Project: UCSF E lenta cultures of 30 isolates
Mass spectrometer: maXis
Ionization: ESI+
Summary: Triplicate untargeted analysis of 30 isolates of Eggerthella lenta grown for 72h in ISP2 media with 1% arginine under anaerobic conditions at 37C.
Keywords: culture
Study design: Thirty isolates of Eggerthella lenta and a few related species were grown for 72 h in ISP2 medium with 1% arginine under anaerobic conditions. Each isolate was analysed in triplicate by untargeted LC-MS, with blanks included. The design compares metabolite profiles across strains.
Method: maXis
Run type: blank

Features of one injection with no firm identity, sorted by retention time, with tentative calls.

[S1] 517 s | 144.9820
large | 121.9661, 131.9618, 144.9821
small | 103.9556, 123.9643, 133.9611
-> Reads as inorganic or metal-containing ion. Confidence 0.80.

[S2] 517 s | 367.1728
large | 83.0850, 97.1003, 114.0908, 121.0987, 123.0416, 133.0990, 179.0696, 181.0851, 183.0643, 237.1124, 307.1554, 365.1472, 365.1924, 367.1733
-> Best ion formula, uncertain: C17H28NaO7+. The call may need more than this one scan.

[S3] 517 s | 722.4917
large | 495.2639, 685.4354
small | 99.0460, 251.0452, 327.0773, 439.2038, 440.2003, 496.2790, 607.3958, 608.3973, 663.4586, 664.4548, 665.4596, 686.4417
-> Best ion formula, uncertain: C44H69NO5P+.

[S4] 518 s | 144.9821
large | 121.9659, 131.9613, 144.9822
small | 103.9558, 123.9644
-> Reads as inorganic or metal-containing ion. Confidence 0.80.

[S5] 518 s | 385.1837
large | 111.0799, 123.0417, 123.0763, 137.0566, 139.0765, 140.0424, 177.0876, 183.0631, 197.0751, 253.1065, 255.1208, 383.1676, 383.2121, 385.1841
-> Best ion formula, uncertain: C19H29O8+. This scan alone may not settle the call. Some main peaks are unassigned, so the spectrum may be mixed.

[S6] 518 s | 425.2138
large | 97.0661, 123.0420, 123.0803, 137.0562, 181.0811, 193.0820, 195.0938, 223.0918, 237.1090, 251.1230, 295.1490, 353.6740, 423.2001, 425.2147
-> Formula: undetermined. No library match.

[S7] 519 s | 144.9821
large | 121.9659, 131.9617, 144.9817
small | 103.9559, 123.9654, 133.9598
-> Reads as inorganic or metal-containing ion. Confidence 0.80.

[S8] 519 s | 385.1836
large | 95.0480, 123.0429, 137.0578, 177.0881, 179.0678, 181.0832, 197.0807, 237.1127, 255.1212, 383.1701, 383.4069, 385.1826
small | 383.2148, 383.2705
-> Formula: undetermined. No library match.

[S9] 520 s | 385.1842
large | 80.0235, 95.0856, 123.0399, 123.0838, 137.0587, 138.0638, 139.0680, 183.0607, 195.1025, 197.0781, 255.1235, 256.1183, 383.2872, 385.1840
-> Best ion formula, uncertain: C19H29O8+. This scan alone may not settle the call. Some main peaks are unassigned, so the spectrum may be mixed.

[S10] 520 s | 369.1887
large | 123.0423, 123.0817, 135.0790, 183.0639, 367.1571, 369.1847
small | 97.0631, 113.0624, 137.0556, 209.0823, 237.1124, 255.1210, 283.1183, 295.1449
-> Fragments with one fitting formula: 123.0817 C8H11O+. Formula: undetermined. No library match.

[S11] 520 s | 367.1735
large | 83.0853 [C6H11+], 95.0495 [C6H7O+], 99.0420 [C3H8NaO2+], 109.0648 [C7H9O+], 123.0439 [C7H7O2+], 179.0706 [C10H11O3+], 193.0861 [C11H13O3+], 209.0790 [C9H14NaO4+], 253.1040 [C11H18NaO5+], 253.1434 [C14H21O4+], 293.1404 [C16H21O5+ (CH7NaO2 lost)], 349.3487, 365.1932, 367.1713 [C17H28NaO7+ (precursor)]
-> Best ion formula, uncertain: C17H28NaO7+. The call may need more than this one scan. Confidence 0.70.

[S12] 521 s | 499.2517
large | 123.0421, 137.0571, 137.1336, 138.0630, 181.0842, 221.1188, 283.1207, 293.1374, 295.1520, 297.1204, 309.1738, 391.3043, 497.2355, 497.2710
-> Fragments with one fitting formula: 137.1336 C10H17+. Formula: undetermined. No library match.

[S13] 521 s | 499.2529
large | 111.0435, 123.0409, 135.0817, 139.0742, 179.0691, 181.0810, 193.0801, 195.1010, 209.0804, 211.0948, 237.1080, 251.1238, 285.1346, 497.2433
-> Fragments with one fitting formula: 135.0817 C9H11O+. Formula: undetermined. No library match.

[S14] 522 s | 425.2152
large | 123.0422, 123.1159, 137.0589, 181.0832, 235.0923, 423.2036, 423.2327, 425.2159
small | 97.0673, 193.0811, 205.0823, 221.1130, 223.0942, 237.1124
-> Best ion formula, uncertain: C20H34NaO8+. The call may need more than this one scan.

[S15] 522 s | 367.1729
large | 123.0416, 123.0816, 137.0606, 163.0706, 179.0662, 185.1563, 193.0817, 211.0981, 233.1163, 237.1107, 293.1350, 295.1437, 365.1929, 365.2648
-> Fragments with one fitting formula: 123.0816 C8H11O+. Formula: undetermined. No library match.

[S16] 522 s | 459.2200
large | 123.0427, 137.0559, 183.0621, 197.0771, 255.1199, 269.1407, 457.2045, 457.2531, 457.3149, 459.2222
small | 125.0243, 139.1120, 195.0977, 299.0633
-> Fragments with one fitting formula: 125.0243 C6H5O3+. Formula: undetermined. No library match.

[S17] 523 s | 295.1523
large | 125.0217, 235.1294 [C10H15N6O+ (C2H4O2 lost)], 237.1051, 279.2317, 295.1538 [C12H19N6O3+ (precursor)]
small | 123.0445 [C7H7O2+], 123.0795 [C6H9N3+•], 125.0964 [C8H13O+], 153.0911, 177.0902, 195.1022, 237.0586, 293.1421, 293.1676
-> Best ion formula, uncertain: C12H19N6O3+. The call may need more than this one scan. Confidence 0.63.
Candidates for C12H18N6O3 [M+H]+, with the chance of each: Puromycin aminonucleoside, CN(C)c1ncnc2c1ncn2C1OC(CO)C(N)C1O (0.44); CN(C)c1ncnc2c1ncn2C1OC(CO)C(O)C1N (0.03); none of these (0.53)

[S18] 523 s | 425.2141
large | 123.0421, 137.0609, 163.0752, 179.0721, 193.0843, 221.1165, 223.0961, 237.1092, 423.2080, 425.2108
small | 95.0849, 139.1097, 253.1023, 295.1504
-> Fragments with one fitting formula: 137.0609 C8H9O2+, 95.0849 C7H11+. Formula: undetermined. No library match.

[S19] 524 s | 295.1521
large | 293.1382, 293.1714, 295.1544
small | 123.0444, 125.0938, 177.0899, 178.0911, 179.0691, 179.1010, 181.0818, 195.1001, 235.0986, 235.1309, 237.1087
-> Neutral losses: C2H4O2 to 235.1309. Formula: undetermined. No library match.

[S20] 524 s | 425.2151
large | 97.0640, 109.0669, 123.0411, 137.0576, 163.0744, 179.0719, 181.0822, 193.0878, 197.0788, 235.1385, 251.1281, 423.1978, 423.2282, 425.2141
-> Best ion formula, uncertain: C20H34NaO8+. The call may need more than this one scan.

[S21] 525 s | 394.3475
large | 134.0966 [C9H12N+], 394.3469 [C28H44N+ (precursor)]
small | 118.0645, 123.0413, 135.0975, 251.1659, 322.2522 [C23H32N+ (C5H12 lost)], 323.2606 [C23H33N+•], 324.2592
-> [M+H]+ of C28H43N; best candidate, uncertain: DODPA, CC(C)(C)CC(C)(C)c1ccc(Nc2ccc(C(C)(C)CC(C)(C)C)cc2)cc1. Class: Benzene and substituted derivatives. Confidence 0.69.
Candidates for C28H43N [M+H]+, with the chance of each: DODPA, CC(C)(C)CC(C)(C)c1ccc(Nc2ccc(C(C)(C)CC(C)(C)C)cc2)cc1 (0.69); CCCCCC(C)(C)c1ccc(Nc2ccc(C(C)(C)CCCCC)cc2)cc1 (0.12); CCC(C)(C)C(C)(C)c1ccc(Nc2ccc(C(C)(C)C(C)(C)CC)cc2)cc1 (0.04); none of these (0.15)

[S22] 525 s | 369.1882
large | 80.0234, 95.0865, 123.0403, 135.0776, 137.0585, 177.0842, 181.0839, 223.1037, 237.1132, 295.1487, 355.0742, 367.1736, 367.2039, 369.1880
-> Best ion formula, uncertain: C17H30NaO7+. The call may need more than this one scan.

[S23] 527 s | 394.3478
large | 134.0964 [C9H12N+], 394.3481 [C28H44N+ (precursor)]
small | 83.0845, 115.9628, 119.0839, 123.0409, 181.0896, 209.0788, 223.0961, 237.1116, 265.1004, 307.1466, 321.1479, 322.2554 [C23H32N+ (C5H12 lost)]
-> [M+H]+ of C28H43N; probably DODPA, CC(C)(C)CC(C)(C)c1ccc(Nc2ccc(C(C)(C)CC(C)(C)C)cc2)cc1 or a near isomer. Class: Benzene and substituted derivatives. Confidence 0.74.
Candidates for C28H43N [M+H]+, with the chance of each: DODPA, CC(C)(C)CC(C)(C)c1ccc(Nc2ccc(C(C)(C)CC(C)(C)C)cc2)cc1 (0.43); CCC(C)CC(C)(C)c1ccc(Nc2ccc(C(C)(C)CC(C)(C)C)cc2)cc1 (0.06); none of these (0.51)

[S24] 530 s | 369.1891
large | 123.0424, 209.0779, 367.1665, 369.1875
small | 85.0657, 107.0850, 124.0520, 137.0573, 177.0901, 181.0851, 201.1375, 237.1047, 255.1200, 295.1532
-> Fragments with one fitting formula: 107.0850 C8H11+, 85.0657 C5H9O+. Formula: undetermined. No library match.

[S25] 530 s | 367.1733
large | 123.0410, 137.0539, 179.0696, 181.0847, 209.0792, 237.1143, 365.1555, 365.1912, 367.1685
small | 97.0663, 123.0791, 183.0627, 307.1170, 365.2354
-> Formula: undetermined. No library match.

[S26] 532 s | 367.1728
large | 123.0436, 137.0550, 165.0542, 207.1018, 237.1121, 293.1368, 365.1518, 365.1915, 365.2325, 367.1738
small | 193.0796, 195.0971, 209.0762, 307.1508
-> Neutral losses: C2H4O2 to 307.1508. Formula: undetermined. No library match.

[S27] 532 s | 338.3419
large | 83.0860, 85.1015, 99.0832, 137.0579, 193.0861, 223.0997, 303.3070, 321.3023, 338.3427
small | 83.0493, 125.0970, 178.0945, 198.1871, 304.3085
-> Best ion formula, uncertain: C22H44NO+.

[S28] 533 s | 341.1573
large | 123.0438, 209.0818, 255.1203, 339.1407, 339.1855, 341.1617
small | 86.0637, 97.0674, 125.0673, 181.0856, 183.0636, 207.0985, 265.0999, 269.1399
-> Formula: undetermined. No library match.

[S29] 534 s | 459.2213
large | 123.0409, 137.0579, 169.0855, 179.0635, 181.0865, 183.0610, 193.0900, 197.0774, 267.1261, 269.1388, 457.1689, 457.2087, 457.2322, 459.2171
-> Formula: undetermined. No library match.
